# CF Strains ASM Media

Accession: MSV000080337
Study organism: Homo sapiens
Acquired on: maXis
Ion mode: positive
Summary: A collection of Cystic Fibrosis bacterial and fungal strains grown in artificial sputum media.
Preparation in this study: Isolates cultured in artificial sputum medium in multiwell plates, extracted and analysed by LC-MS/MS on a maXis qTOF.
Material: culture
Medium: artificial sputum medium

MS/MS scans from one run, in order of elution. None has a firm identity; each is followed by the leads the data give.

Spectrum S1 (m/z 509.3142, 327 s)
ms2 = [(150.1378, 0.098), (174.9957, 0.121), (184.1396, 0.129), (236.1140, 0.113), (240.2278, 0.105), (244.1628, 0.092), (266.1510, 1.000, "C16H21NNaO+"), (267.1525, 0.211), (268.1623, 0.096), (284.1574, 0.092), (296.2185, 0.113), (337.2415, 0.146), (338.1730, 0.107), (377.1430, 0.113), (381.2395, 0.102), (395.1216, 0.104), (431.0504, 0.098), (506.3352, 0.094)]
Annotation: Best ion formula, uncertain: C32H42N2NaO2+. A better scan would help confirm this. Confidence 0.75.

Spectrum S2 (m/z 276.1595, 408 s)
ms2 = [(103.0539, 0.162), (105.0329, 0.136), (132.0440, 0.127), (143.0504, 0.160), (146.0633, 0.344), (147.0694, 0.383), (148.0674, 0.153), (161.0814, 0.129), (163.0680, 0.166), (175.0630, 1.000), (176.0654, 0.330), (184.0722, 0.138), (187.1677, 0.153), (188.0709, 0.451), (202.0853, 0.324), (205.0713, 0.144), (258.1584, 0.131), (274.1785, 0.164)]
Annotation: C16H22NO3+; most likely C16H21NO3 as [M+H]+. No structure assigned. Some main peaks are unassigned, so the spectrum may be mixed.

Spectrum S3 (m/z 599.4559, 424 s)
ms2 = [(81.0304, 0.065), (95.0859, 0.069, "C7H11+"), (124.1215, 0.072), (146.0304, 0.066), (155.0099, 0.101), (216.1478, 0.062), (221.1357, 0.067), (294.8959, 0.075), (298.2149, 0.521, "C20H28NO+"), (299.2236, 0.231), (299.9180, 0.085), (300.2319, 1.000, "C20H30NO+"), (301.2364, 0.282), (326.3179, 0.062), (341.3057, 0.285), (342.3042, 0.178), (421.2592, 0.073), (459.0556, 0.069)]
Annotation: Best ion formula, uncertain: C40H59N2O2+. A better scan would help confirm this. Confidence 0.76.

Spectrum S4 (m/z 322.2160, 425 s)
ms2 = [(93.0702, 0.131, "C7H9+"), (99.0476, 0.155), (159.0699, 0.260), (168.0838, 0.167), (172.0737, 0.423), (177.0407, 0.175), (183.0684, 0.292), (184.0726, 0.228), (185.0818, 0.131), (186.0905, 0.232, "C12H12NO+"), (190.0368, 0.117), (194.0943, 0.127), (196.0800, 0.246), (197.0749, 0.216), (198.0927, 0.679, "C13H12NO+"), (199.1004, 0.407), (210.0919, 1.000, "C14H12NO+"), (211.1002, 0.508)]
Annotation: C22H28NO+; most likely C22H27NO as [M+H]+. No structure assigned. Confidence 0.80.

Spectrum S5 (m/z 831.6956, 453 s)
ms2 = [(141.0720, 0.145), (183.9805, 0.114), (184.0724, 1.000, "C5H15NO4P+"), (185.0829, 0.179), (227.1623, 0.172, "C13H23O3+"), (256.9589, 0.128), (366.1299, 0.130), (370.1270, 0.114), (386.3672, 0.142), (501.1823, 0.130), (504.3112, 0.114), (539.3346, 0.133), (543.2657, 0.140), (617.5234, 0.126), (645.5817, 0.114), (689.6473, 0.123), (701.4019, 0.116), (831.6840, 0.285)]
Annotation: A weak lead: SM 42:0;O4, C47H97N2O8P, [M+H-H2O]+. Confidence 0.63.

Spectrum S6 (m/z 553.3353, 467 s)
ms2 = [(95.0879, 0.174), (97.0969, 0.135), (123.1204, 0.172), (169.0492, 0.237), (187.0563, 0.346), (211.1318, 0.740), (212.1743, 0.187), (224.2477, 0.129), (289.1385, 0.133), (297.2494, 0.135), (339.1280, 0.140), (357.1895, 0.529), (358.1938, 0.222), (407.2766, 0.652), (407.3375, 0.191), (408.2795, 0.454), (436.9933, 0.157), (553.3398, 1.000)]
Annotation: Ion formula C28H50NaO9+; adduct and structure open. A better scan would help confirm this.

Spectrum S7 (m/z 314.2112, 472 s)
ms2 = [(104.0594, 0.100), (146.0632, 0.364), (147.0642, 0.092), (159.0670, 0.155), (160.0790, 0.110), (174.0554, 0.122, "C10H8NO2+"), (175.0640, 1.000), (176.0995, 0.099), (186.0544, 0.276, "C11H8NO2+"), (187.0663, 0.102), (188.0710, 0.622, "C11H10NO2+"), (189.0756, 0.140), (200.0748, 0.100), (201.0829, 0.122), (202.0916, 0.094), (269.2168, 0.118), (296.3387, 0.136), (314.2132, 0.519, "C20H28NO2+ precursor")]
Annotation: C20H28NO2+; most likely C20H27NO2 as [M+H]+. No structure assigned. Likely class: Quinolines and derivatives. Confidence 0.86.
Ranked candidates for C20H27NO2 [M+H]+: 1-hydroxy-2-[(Z)-undec-4-enyl]quinolin-4-one, CCCCCCC=CCCCc1cc(=O)c2ccccc2n1O (0.13) | 1-methoxy-3-methyl-2-[(E)-non-2-enyl]quinolin-4-one, CCCCCCC=CCc1c(C)c(=O)c2ccccc2n1OC (0.09) | something else (0.78)

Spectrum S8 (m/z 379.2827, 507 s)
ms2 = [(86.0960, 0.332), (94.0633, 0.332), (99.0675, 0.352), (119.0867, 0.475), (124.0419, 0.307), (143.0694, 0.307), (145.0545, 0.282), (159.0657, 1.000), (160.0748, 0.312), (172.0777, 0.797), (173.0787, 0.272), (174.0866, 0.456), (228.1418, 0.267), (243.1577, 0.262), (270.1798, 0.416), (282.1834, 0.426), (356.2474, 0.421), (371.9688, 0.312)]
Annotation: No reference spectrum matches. No confident formula. Small ions: 119.0867 C9H11+, 86.0960 C5H12N+.

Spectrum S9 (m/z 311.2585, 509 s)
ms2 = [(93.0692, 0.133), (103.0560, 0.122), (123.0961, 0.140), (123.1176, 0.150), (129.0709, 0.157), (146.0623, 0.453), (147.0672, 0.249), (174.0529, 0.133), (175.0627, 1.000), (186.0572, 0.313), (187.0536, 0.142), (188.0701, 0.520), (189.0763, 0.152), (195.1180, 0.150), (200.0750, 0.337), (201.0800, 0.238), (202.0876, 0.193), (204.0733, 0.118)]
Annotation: Best ion formula, uncertain: C19H35O3+. Some main peaks are unassigned, so the spectrum may be mixed.

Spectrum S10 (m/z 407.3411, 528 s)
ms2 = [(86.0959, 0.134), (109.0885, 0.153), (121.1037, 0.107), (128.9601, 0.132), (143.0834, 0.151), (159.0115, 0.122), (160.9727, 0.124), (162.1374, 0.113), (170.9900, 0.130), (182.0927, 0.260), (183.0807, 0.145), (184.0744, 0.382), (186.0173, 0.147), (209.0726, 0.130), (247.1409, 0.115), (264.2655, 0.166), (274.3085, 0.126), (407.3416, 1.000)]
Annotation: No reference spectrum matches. No confident formula. Small ions: 86.0959 C5H12N+.

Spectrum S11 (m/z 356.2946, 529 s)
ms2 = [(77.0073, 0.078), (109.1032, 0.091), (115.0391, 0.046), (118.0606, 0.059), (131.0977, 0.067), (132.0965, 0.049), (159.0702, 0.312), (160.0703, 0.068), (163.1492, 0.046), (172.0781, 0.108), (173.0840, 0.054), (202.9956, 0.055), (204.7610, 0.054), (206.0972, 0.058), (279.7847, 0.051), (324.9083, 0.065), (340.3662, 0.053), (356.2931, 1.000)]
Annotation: Ion formula C24H38NO+; adduct and structure open. A better scan would help confirm this.

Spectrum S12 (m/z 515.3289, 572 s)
ms2 = [(97.1007, 0.154, "C7H13+"), (109.1032, 0.127), (123.1181, 0.118, "C9H15+"), (215.0454, 0.168, "C9H12O4P+"), (246.9788, 0.135), (256.2613, 0.108), (280.1339, 0.118), (291.0772, 0.540, "C15H16O4P+"), (291.2751, 0.110), (347.1410, 0.784, "C19H24O4P+"), (348.1458, 0.170), (403.2007, 1.000, "C23H32O4P+"), (404.2002, 0.262), (405.2087, 0.216), (459.2682, 0.198, "C27H40O4P+ (C4H8 lost)"), (460.2664, 0.172), (512.4970, 0.202), (513.3687, 0.119)]
Annotation: Best ion formula, uncertain: C31H48O4P+. Confidence 0.54.

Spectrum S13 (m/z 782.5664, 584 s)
ms2 = [(86.1035, 0.083), (104.1060, 0.081, "C5H14NO+"), (146.9828, 0.164), (151.0331, 0.075), (174.1187, 0.076), (175.1413, 0.080), (181.0802, 0.075), (184.0729, 1.000, "C5H15NO4P+"), (233.1728, 0.080, "C12H25O4+"), (242.8447, 0.097), (355.3101, 0.093), (577.5229, 0.087), (599.4991, 0.089), (688.6739, 0.085), (723.4853, 0.136), (780.4661, 0.136), (780.5161, 0.084), (782.5731, 0.108, "C44H81NO8P+ precursor")]
Annotation: C44H81NO8P+; most likely C44H80NO8P as [M+H]+. No structure assigned. Likely class: Glycerophospholipids. Confidence 0.90.

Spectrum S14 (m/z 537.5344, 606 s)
ms2 = [(97.1007, 0.101, "C7H13+"), (175.0115, 0.090), (228.2301, 0.087), (247.2350, 0.087), (253.2346, 0.095), (254.2508, 0.095), (264.2705, 0.265, "C18H34N+"), (265.2730, 0.107), (272.2550, 0.093), (279.2296, 0.102, "C18H31O2+"), (280.2703, 0.093), (281.2926, 0.197), (282.2795, 1.000, "C18H36NO+"), (283.2820, 0.207), (284.2887, 0.116), (299.3071, 0.295, "C18H39N2O+"), (371.2443, 0.101), (453.7812, 0.093)]
Annotation: Best ion formula, uncertain: C34H69N2O2+. Confidence 0.54.
Ranked candidates for C34H68N2O2 [M+H]+: N-[2-(hexadecanoylamino)ethyl]hexadecanamide, CCCCCCCCCCCCCCCC(=O)NCCNC(=O)CCCCCCCCCCCCCCC (0.29) | something else (0.71)

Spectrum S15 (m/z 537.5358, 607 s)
ms2 = [(44.9726, 0.073), (124.0750, 0.079, "C7H10NO+"), (146.0641, 0.076), (238.1619, 0.069), (251.0441, 0.072), (256.2650, 0.075, "C16H34NO+"), (264.2662, 0.097), (265.2727, 0.065), (266.2840, 0.116, "C18H36N+"), (281.2943, 0.134, "C18H37N2+"), (282.2794, 1.000, "C18H36NO+"), (283.2632, 0.089, "C18H35O2+"), (283.2852, 0.215), (286.1849, 0.079), (297.7292, 0.071), (299.3022, 0.249), (325.9447, 0.069), (535.3999, 0.114)]
Annotation: Best ion formula, uncertain: C34H69N2O2+. Confidence 0.71.
Ranked candidates for C34H68N2O2 [M+H]+: N-[2-(hexadecanoylamino)ethyl]hexadecanamide, CCCCCCCCCCCCCCCC(=O)NCCNC(=O)CCCCCCCCCCCCCCC (0.29) | 2-hexyl-N-[2-(2-hexyldecanoylamino)ethyl]decanamide, CCCCCCCCC(CCCCCC)C(=O)NCCNC(=O)C(CCCCCC)CCCCCCCC (0.04) | something else (0.67)

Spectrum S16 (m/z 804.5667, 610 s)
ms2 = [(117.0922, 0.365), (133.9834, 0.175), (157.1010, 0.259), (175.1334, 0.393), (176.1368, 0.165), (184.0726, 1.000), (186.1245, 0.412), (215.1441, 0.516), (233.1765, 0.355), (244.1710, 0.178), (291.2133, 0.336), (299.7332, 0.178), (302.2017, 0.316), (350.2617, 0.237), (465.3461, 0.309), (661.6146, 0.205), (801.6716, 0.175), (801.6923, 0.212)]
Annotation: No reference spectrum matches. No confident formula. Small ions: 157.1010 C12H13+, 117.0922 C6H13O2+.

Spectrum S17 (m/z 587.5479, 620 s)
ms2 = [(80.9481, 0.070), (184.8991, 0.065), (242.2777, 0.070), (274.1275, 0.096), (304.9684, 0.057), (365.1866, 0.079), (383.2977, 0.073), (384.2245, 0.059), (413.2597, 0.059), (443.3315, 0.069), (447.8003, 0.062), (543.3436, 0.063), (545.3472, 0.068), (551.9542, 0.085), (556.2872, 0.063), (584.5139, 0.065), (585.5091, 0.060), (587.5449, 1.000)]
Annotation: Ion formula C36H72N2NaO2+; adduct and structure open. Another ion of the same compound would help confirm this.

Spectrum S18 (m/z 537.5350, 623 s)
ms2 = [(123.1203, 0.034), (254.2532, 0.062), (264.2675, 0.058, "C18H34N+"), (265.2650, 0.034), (281.2963, 0.083, "C18H37N2+"), (282.2793, 1.000, "C18H36NO+"), (283.2837, 0.214), (284.2943, 0.053, "C18H38NO+"), (295.7841, 0.044), (299.3049, 0.259, "C18H39N2O+"), (300.3121, 0.069), (307.1107, 0.039), (309.1031, 0.058), (415.8179, 0.033), (476.3081, 0.035), (497.2789, 0.205), (498.2743, 0.120), (499.2757, 0.035)]
Annotation: C34H69N2O2+; most likely C34H68N2O2 as [M+H]+. No structure assigned. Likely class: Fatty Acyls. Confidence 0.78.
Ranked candidates for C34H68N2O2 [M+H]+: N-[2-(hexadecanoylamino)ethyl]hexadecanamide, CCCCCCCCCCCCCCCC(=O)NCCNC(=O)CCCCCCCCCCCCCCC (0.20) | 2-hexyl-N-[2-(2-hexyldecanoylamino)ethyl]decanamide, CCCCCCCCC(CCCCCC)C(=O)NCCNC(=O)C(CCCCCC)CCCCCCCC (0.03) | something else (0.77)

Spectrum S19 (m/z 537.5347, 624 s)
ms2 = [(107.9725, 0.022), (124.9001, 0.023), (255.2489, 0.030), (256.2596, 0.027), (264.2696, 0.048, "C18H34N+"), (281.2967, 0.219, "C18H37N2+"), (282.2796, 1.000, "C18H36NO+"), (283.2821, 0.181), (284.2874, 0.049), (299.3070, 0.296, "C18H39N2O+"), (300.3076, 0.052), (307.1095, 0.024), (310.3122, 0.031), (365.1821, 0.030), (497.2816, 0.090), (498.2794, 0.025), (499.2740, 0.027), (537.5308, 0.028, "C34H69N2O2+ precursor")]
Annotation: C34H69N2O2+; most likely C34H68N2O2 as [M+H]+. No structure assigned. A better scan would help confirm this. Confidence 0.73.
Ranked candidates for C34H68N2O2 [M+H]+: N-[2-(hexadecanoylamino)ethyl]hexadecanamide, CCCCCCCCCCCCCCCC(=O)NCCNC(=O)CCCCCCCCCCCCCCC (0.15) | something else (0.85)

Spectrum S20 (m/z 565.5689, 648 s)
ms2 = [(211.9429, 0.082), (270.1842, 0.116), (281.2948, 0.136, "C18H37N2+"), (282.2802, 1.000, "C18H36NO+"), (283.2826, 0.141), (286.1730, 0.090), (299.3062, 0.153, "C18H39N2O+"), (304.1711, 0.117), (309.3250, 0.173, "C20H41N2+"), (310.3114, 0.996, "C20H40NO+"), (311.3161, 0.308), (327.3387, 0.135, "C20H43N2O+"), (328.3394, 0.308), (406.7402, 0.075), (447.3051, 0.090), (544.8519, 0.089), (547.5584, 0.115, "C36H71N2O+ (H2O lost)"), (562.5075, 0.135)]
Annotation: [M+H]+ of C36H72N2O2; a weak lead is N-[2-(hexadecanoylamino)ethyl]octadecanamide, CCCCCCCCCCCCCCCCCC(=O)NCCNC(=O)CCCCCCCCCCCCCCC or something close to it. A better scan would help confirm this. Confidence 0.68.
Ranked candidates for C36H72N2O2 [M+H]+: N-[2-(hexadecanoylamino)ethyl]octadecanamide, CCCCCCCCCCCCCCCCCC(=O)NCCNC(=O)CCCCCCCCCCCCCCC (0.68) | something else (0.32)

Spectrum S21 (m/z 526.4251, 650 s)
ms2 = [(111.1180, 0.064, "C8H15+"), (131.0339, 0.067), (190.9008, 0.064), (204.9885, 0.056), (205.7919, 0.056), (205.9801, 0.060), (258.2315, 0.073), (260.1613, 0.055), (270.1853, 1.000, "C18H24NO+"), (270.2806, 0.070, "C17H36NO+"), (271.1888, 0.232), (272.1925, 0.063), (273.2989, 0.060), (297.1770, 0.064), (427.3559, 0.057, "C29H47O2+ (C5H9NO lost)"), (457.3150, 0.064), (465.2345, 0.060), (507.5477, 0.065)]
Annotation: Best ion formula, uncertain: C34H56NO3+. Confidence 0.85.

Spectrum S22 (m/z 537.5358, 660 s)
ms2 = [(113.1392, 0.089), (138.0665, 0.060), (149.0587, 0.051), (189.1230, 0.059), (211.8854, 0.081), (238.2577, 0.057), (281.2945, 0.116, "C18H37N2+"), (282.1947, 0.061), (282.2812, 1.000, "C18H36NO+"), (282.3383, 0.054), (283.2824, 0.240), (299.3068, 0.244, "C18H39N2O+"), (300.3127, 0.083), (327.3448, 0.054), (336.8009, 0.059), (412.3248, 0.056), (426.7967, 0.057), (518.4949, 0.058)]
Annotation: C34H69N2O2+; most likely C34H68N2O2 as [M+H]+. No structure assigned. Likely class: Fatty Acyls. Confidence 0.75.
Ranked candidates for C34H68N2O2 [M+H]+: N-[2-(hexadecanoylamino)ethyl]hexadecanamide, CCCCCCCCCCCCCCCC(=O)NCCNC(=O)CCCCCCCCCCCCCCC (0.29) | 2-hexyl-N-[2-(2-hexyldecanoylamino)ethyl]decanamide, CCCCCCCCC(CCCCCC)C(=O)NCCNC(=O)C(CCCCCC)CCCCCCCC (0.04) | something else (0.67)

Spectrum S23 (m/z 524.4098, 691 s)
ms2 = [(132.1011, 0.131, "C6H14NO2+"), (162.0541, 0.107, "C9H8NO2+"), (175.1272, 0.127), (191.9130, 0.127), (260.1650, 1.000, "C16H22NO2+"), (260.2225, 0.105, "C14H30NO3+"), (261.1652, 0.345, "C20H21+"), (268.2967, 0.172), (270.2155, 0.131), (286.3194, 0.111), (288.1940, 0.443, "C18H26NO2+"), (289.1953, 0.175), (323.1085, 0.120), (466.9816, 0.142), (504.5136, 0.166), (521.4033, 0.157), (522.4796, 0.122), (522.5928, 0.245)]
Annotation: Best ion formula, uncertain: C34H54NO3+. Confidence 0.57.

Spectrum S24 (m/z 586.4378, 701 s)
ms2 = [(161.1742, 0.089), (306.1245, 0.077, "C18H16N3O2+"), (326.2235, 0.107, "C20H28N3O+"), (342.2203, 0.080), (362.1844, 0.135, "C22H24N3O2+"), (418.2475, 0.376, "C26H32N3O2+"), (418.2963, 0.087), (418.3662, 0.087, "C27H48NO2+"), (419.2529, 0.180), (474.3109, 1.000, "C30H40N3O2+"), (474.5320, 0.099), (475.3153, 0.483), (476.3156, 0.145), (530.3741, 0.624, "C34H48N3O2+ (C4H8 lost)"), (531.3070, 0.078), (531.3776, 0.396), (531.4536, 0.119), (584.6081, 0.084)]
Annotation: Best ion formula, uncertain: C38H56N3O2+. Confidence 0.56.

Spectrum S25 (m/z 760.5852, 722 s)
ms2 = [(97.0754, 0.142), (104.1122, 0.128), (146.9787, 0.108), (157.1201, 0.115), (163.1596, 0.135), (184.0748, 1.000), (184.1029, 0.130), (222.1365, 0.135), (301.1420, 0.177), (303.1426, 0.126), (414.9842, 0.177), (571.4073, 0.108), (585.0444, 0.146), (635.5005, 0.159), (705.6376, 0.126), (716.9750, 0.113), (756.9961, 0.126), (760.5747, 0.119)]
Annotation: Probably PC 34:1, C42H82NO8P, as [M+H]+.

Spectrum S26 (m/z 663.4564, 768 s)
ms2 = [(252.2745, 0.085), (264.2665, 0.084), (287.1889, 0.070), (327.0797, 0.094), (439.2044, 0.306, "C26H32O4P+"), (441.2257, 0.072), (473.2760, 0.097), (495.2697, 1.000, "C30H40O4P+"), (496.2687, 0.536), (497.2742, 0.089), (537.3973, 0.146), (551.3285, 0.973, "C34H48O4P+"), (552.3333, 0.360), (553.3271, 0.180), (607.3916, 0.472, "C38H56O4P+ (C4H8 lost)"), (608.3953, 0.149), (661.6373, 0.090), (663.4483, 0.249, "C42H64O4P+ precursor")]
Annotation: Likely Tris(2,4-di-tert-butylphenyl)phosphate, CC(C)(C)c1ccc(OP(=O)(Oc2ccc(C(C)(C)C)cc2C(C)(C)C)Oc2ccc(C(C)(C)C)cc2C(C)(C)C)c(C(C)(C)C)c1 (C42H63O4P, [M+H]+). Likely class: Organic phosphoric acids and derivatives. Confidence 0.80.
Ranked candidates for C42H63O4P [M+H]+: Tris(2,4-di-tert-butylphenyl)phosphate, CC(C)(C)c1ccc(OP(=O)(Oc2ccc(C(C)(C)C)cc2C(C)(C)C)Oc2ccc(C(C)(C)C)cc2C(C)(C)C)c(C(C)(C)C)c1 (0.80) | something else (0.20)
